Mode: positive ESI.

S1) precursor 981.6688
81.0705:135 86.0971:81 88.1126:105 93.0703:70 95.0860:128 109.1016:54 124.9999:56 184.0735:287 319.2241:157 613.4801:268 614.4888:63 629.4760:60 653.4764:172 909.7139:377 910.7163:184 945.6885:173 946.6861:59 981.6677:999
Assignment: By mass alone: 109.1016 C8H13+, 95.0860 C7H11+, 93.0703 C7H9+, 88.1126 C5H14N+, 86.0971 C5H12N+, 81.0705 C6H9+. Retention time: 652 s.

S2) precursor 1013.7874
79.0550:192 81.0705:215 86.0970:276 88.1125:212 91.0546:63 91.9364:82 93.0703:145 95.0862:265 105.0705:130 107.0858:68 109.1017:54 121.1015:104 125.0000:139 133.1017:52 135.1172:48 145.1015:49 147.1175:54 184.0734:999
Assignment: By mass alone: 147.1175 C11H15+, 133.1017 C10H13+, 121.1015 C9H13+, 109.1017 C8H13+, 107.0858 C8H11+, 105.0705 C8H9+, 95.0862 C7H11+, 93.0703 C7H9+, 91.0546 C7H7+, 88.1125 C5H14N+, 86.0970 C5H12N+, 81.0705 C6H9+, 79.0550 C6H7+. Retention time: 652 s.

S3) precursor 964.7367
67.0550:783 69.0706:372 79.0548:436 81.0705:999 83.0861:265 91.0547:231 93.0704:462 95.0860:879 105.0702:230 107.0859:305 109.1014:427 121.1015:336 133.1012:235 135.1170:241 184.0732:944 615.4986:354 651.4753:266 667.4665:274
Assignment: By mass alone: 135.1170 C10H15+, 133.1012 C10H13+, 121.1015 C9H13+, 109.1014 C8H13+, 107.0859 C8H11+, 105.0702 C8H9+, 95.0860 C7H11+, 93.0704 C7H9+, 91.0547 C7H7+, 83.0861 C6H11+, 81.0705 C6H9+, 79.0548 C6H7+, 69.0706 C5H9+, 67.0550 C5H7+. Possible markers: 91.0547 (benzyl or tropylium). Retention time: 653 s.

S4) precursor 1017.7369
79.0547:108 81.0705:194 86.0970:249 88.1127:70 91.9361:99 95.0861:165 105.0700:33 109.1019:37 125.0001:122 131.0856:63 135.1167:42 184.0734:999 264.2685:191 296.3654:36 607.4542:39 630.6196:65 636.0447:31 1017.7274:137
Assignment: By mass alone: 131.0856 C10H11+, 95.0861 C7H11+, 88.1127 C5H14N+, 86.0970 C5H12N+, 81.0705 C6H9+, 79.0547 C6H7+. Retention time: 653 s.

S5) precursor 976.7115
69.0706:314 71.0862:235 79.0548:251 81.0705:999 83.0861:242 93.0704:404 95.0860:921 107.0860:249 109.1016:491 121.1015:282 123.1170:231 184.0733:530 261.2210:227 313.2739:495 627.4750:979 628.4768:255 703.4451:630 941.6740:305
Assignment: By mass alone: 123.1170 C9H15+, 121.1015 C9H13+, 109.1016 C8H13+, 107.0860 C8H11+, 95.0860 C7H11+, 93.0704 C7H9+, 83.0861 C6H11+, 81.0705 C6H9+, 79.0548 C6H7+, 71.0862 C5H11+, 69.0706 C5H9+. Retention time: 654 s.

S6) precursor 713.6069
59.0611:215 67.0549:294[C5H7+] 81.0705:455[C6H9+] 95.0860:524[C7H11+] 105.0703:322[C8H9+] 109.1015:216[C8H13+] 121.1012:182[C9H13+] 133.1012:254[C10H13+] 145.1009:214[C11H13+] 147.1165:175[C11H15+] 159.1167:510[C12H15+] 260.2366:327 279.2314:439[C18H31O2+] 292.2631:606 311.2572:227[C19H35O3+] 367.3358:866[C27H43+] 385.3461:999[C27H45O+] 696.6040:277[C46H80O4+•]
Assignment: Tentative composition C46H81O5+. Estimated probability 0.74. Retention time: 656 s.

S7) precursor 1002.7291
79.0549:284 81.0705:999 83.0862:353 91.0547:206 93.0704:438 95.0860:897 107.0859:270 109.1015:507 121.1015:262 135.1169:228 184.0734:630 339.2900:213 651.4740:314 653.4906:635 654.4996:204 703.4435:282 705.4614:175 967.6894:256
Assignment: By mass alone: 135.1169 C10H15+, 121.1015 C9H13+, 109.1015 C8H13+, 107.0859 C8H11+, 95.0860 C7H11+, 93.0704 C7H9+, 91.0547 C7H7+, 83.0862 C6H11+, 81.0705 C6H9+, 79.0549 C6H7+. Possible markers: 91.0547 (benzyl or tropylium). Retention time: 656 s.

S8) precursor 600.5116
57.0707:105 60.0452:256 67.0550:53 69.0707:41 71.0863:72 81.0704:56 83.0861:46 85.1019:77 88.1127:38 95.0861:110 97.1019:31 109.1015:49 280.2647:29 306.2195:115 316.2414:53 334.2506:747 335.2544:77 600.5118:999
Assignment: By mass alone: 109.1015 C8H13+, 95.0861 C7H11+, 88.1127 C5H14N+, 85.1019 C6H13+, 83.0861 C6H11+, 81.0704 C6H9+, 71.0863 C5H11+, 69.0707 C5H9+, 67.0550 C5H7+, 60.0452 C2H6NO+, 57.0707 C4H9+. Ranked ion formulas (unconfirmed): C35H71NO4P+ (score 0.15, explains 93%). Retention time: 657 s.

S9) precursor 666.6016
57.0706:199[C4H9+] 59.0612:941 67.0550:128[C5H7+] 81.0707:423[C6H9+] 88.1128:999 95.0861:192[C7H11+] 97.1020:128[C7H13+] 102.1287:132 109.1016:183[C8H13+] 184.0740:129 242.2482:451[C15H32NO+] 250.2515:159 280.2632:757[C18H34NO+] 298.2741:899[C18H36NO2+] 316.2852:474[C18H38NO3+] 339.2895:138[C21H39O3+] 369.3522:416 370.3553:121
Assignment: Tentative composition C41H80NO5+. A better scan would help confirm this. Estimated probability 0.70. Retention time: 658 s.

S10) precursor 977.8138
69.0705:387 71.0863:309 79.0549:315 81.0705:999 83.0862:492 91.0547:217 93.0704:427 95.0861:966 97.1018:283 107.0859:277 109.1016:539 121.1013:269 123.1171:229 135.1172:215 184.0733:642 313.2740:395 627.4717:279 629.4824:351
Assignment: By mass alone: 135.1172 C10H15+, 123.1171 C9H15+, 121.1013 C9H13+, 109.1016 C8H13+, 107.0859 C8H11+, 97.1018 C7H13+, 95.0861 C7H11+, 93.0704 C7H9+, 91.0547 C7H7+, 83.0862 C6H11+, 81.0705 C6H9+, 79.0549 C6H7+, 71.0863 C5H11+, 69.0705 C5H9+. Possible markers: 91.0547 (benzyl or tropylium). Retention time: 659 s.

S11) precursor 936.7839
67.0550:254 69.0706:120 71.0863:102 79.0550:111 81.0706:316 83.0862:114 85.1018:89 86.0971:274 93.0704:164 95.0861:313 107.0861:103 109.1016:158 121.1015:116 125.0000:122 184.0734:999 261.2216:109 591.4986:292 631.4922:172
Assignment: By mass alone: 121.1015 C9H13+, 109.1016 C8H13+, 107.0861 C8H11+, 95.0861 C7H11+, 93.0704 C7H9+, 86.0971 C5H12N+, 85.1018 C6H13+, 83.0862 C6H11+, 81.0706 C6H9+, 79.0550 C6H7+, 71.0863 C5H11+, 69.0706 C5H9+, 67.0550 C5H7+. Retention time: 660 s.

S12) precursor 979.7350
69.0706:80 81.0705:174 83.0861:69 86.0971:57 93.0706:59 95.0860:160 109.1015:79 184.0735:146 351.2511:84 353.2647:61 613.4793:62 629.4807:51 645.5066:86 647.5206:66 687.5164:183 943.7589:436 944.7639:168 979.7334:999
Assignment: Precursor loses HCl to 943.7589. By mass alone: 109.1015 C8H13+, 95.0860 C7H11+, 93.0706 C7H9+, 86.0971 C5H12N+, 83.0861 C6H11+, 81.0705 C6H9+, 69.0706 C5H9+. Retention time: 660 s.

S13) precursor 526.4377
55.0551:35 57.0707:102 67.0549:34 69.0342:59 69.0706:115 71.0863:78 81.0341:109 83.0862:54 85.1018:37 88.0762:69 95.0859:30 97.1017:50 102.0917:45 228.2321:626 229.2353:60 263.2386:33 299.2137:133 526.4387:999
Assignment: By mass alone: 97.1017 C7H13+, 88.0762 C4H10NO+, 85.1018 C6H13+, 83.0862 C6H11+, 81.0341 C5H5O+, 71.0863 C5H11+, 69.0706 C5H9+, 69.0342 C4H5O+, 67.0549 C5H7+, 57.0707 C4H9+, 55.0551 C4H7+. Ranked ion formulas (unconfirmed): C31H61NO3P+ (score 0.12, explains 95%). Retention time: 661 s.

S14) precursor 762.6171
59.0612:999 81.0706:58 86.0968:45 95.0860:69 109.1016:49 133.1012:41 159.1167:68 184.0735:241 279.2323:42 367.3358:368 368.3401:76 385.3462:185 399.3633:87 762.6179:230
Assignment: By mass alone: 159.1167 C12H15+, 95.0860 C7H11+, 81.0706 C6H9+, 59.0612 C2H7N2+. Retention time: 661 s.

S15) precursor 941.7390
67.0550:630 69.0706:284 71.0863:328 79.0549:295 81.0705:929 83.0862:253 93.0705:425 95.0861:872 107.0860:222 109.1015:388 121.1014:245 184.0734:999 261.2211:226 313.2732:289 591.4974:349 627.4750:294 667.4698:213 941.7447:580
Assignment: By mass alone: 121.1014 C9H13+, 109.1015 C8H13+, 107.0860 C8H11+, 95.0861 C7H11+, 93.0705 C7H9+, 83.0862 C6H11+, 81.0705 C6H9+, 79.0549 C6H7+, 71.0863 C5H11+, 69.0706 C5H9+, 67.0550 C5H7+. Retention time: 662 s.

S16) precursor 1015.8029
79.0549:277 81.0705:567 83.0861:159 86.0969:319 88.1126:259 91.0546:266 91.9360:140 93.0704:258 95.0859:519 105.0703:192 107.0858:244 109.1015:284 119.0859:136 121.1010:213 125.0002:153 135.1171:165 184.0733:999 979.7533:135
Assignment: By mass alone: 135.1171 C10H15+, 121.1010 C9H13+, 119.0859 C9H11+, 109.1015 C8H13+, 107.0858 C8H11+, 105.0703 C8H9+, 95.0859 C7H11+, 93.0704 C7H9+, 91.0546 C7H7+, 88.1126 C5H14N+, 86.0969 C5H12N+, 83.0861 C6H11+, 81.0705 C6H9+, 79.0549 C6H7+. Possible markers: 91.0546 (benzyl or tropylium). Retention time: 662 s.

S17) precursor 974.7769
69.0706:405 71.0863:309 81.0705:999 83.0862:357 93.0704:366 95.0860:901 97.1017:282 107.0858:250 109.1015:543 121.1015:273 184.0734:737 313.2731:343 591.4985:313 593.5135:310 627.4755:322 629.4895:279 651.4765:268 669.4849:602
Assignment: By mass alone: 121.1015 C9H13+, 109.1015 C8H13+, 107.0858 C8H11+, 97.1017 C7H13+, 95.0860 C7H11+, 93.0704 C7H9+, 83.0862 C6H11+, 81.0705 C6H9+, 71.0863 C5H11+, 69.0706 C5H9+. Retention time: 663 s.

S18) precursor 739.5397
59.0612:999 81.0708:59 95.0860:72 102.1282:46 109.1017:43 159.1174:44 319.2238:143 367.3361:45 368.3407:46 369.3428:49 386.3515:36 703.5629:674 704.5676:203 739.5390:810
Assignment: By mass alone: 95.0860 C7H11+, 81.0708 C6H9+, 59.0612 C2H7N2+. Retention time: 663 s.

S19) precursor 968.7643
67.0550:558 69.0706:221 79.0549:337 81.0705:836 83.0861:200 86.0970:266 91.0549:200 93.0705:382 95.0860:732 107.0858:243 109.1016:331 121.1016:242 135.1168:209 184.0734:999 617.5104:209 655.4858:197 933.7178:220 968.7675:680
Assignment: By mass alone: 135.1168 C10H15+, 121.1016 C9H13+, 109.1016 C8H13+, 107.0858 C8H11+, 95.0860 C7H11+, 93.0705 C7H9+, 91.0549 C7H7+, 86.0970 C5H12N+, 83.0861 C6H11+, 81.0705 C6H9+, 79.0549 C6H7+, 69.0706 C5H9+, 67.0550 C5H7+. Possible markers: 91.0549 (benzyl or tropylium). Retention time: 663 s.

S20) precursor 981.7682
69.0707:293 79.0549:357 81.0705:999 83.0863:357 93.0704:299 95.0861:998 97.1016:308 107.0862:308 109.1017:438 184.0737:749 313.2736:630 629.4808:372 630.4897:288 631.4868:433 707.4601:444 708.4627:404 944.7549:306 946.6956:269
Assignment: By mass alone: 109.1017 C8H13+, 107.0862 C8H11+, 97.1016 C7H13+, 95.0861 C7H11+, 93.0704 C7H9+, 83.0863 C6H11+, 81.0705 C6H9+, 79.0549 C6H7+, 69.0707 C5H9+. Retention time: 664 s.

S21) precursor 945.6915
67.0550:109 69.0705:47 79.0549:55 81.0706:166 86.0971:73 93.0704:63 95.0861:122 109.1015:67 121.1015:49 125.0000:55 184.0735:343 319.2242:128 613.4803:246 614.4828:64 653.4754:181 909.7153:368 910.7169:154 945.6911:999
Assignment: Precursor loses HCl to 909.7153. By mass alone: 121.1015 C9H13+, 109.1015 C8H13+, 95.0861 C7H11+, 93.0704 C7H9+, 86.0971 C5H12N+, 81.0706 C6H9+, 79.0549 C6H7+, 69.0705 C5H9+, 67.0550 C5H7+. Retention time: 665 s.

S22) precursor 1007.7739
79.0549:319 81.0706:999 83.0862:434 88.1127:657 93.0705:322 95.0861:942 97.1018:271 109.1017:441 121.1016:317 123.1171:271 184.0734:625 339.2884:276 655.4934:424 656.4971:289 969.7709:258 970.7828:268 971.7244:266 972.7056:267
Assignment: By mass alone: 123.1171 C9H15+, 121.1016 C9H13+, 109.1017 C8H13+, 97.1018 C7H13+, 95.0861 C7H11+, 93.0705 C7H9+, 88.1127 C5H14N+, 83.0862 C6H11+, 81.0706 C6H9+, 79.0549 C6H7+. Retention time: 665 s.

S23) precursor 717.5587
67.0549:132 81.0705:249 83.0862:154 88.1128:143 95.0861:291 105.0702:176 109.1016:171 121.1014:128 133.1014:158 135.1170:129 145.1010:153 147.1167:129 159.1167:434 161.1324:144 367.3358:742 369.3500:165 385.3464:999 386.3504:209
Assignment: By mass alone: 161.1324 C12H17+, 159.1167 C12H15+, 147.1167 C11H15+, 145.1010 C11H13+, 135.1170 C10H15+, 133.1014 C10H13+, 121.1014 C9H13+, 109.1016 C8H13+, 105.0702 C8H9+, 95.0861 C7H11+, 88.1128 C5H14N+, 83.0862 C6H11+, 81.0705 C6H9+, 67.0549 C5H7+. Ranked ion formulas (unconfirmed): C39H77N2O9+ (score 0.11, explains 100%). Retention time: 665 s.

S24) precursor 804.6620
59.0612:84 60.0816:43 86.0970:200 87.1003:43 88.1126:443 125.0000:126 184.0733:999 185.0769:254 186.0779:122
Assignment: By mass alone: 88.1126 C5H14N+, 86.0970 C5H12N+, 59.0612 C2H7N2+. Retention time: 666 s.

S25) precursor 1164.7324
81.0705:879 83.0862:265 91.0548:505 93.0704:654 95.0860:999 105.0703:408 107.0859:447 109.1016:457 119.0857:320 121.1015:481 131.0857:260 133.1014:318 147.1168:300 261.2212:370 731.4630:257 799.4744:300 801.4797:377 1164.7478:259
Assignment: By mass alone: 147.1168 C11H15+, 133.1014 C10H13+, 131.0857 C10H11+, 121.1015 C9H13+, 119.0857 C9H11+, 109.1016 C8H13+, 107.0859 C8H11+, 105.0703 C8H9+, 95.0860 C7H11+, 93.0704 C7H9+, 91.0548 C7H7+, 83.0862 C6H11+, 81.0705 C6H9+. Possible markers: 91.0548 (benzyl or tropylium). Retention time: 666 s.

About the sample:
Species: Homo sapiens
Run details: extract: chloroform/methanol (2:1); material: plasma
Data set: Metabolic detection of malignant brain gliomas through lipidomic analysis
